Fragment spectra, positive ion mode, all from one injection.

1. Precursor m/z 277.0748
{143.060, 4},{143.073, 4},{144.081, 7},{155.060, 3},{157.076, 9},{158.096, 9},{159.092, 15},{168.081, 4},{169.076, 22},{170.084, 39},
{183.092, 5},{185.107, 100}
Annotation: Probably not a sample metabolite as such: calcium adduct ion, CaC14H13N4+. (p = 0.53). RT 1488 s.

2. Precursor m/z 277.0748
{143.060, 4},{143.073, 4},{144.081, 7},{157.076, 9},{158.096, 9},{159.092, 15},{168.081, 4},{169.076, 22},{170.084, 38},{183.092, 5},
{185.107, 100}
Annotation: Probably not a sample metabolite as such: calcium adduct ion, CaC14H13N4+. (p = 0.53). RT 1487 s.

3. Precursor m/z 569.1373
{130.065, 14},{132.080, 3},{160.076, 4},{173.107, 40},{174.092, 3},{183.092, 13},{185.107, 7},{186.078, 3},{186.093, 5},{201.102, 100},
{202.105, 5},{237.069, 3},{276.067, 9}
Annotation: No annotation. RT 1486 s.

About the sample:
Source given for the study: environmental samples
Study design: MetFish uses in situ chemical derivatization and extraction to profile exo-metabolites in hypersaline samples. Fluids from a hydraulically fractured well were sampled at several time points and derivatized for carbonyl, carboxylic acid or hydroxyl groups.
Method: carbonyl derivatization
Dataset: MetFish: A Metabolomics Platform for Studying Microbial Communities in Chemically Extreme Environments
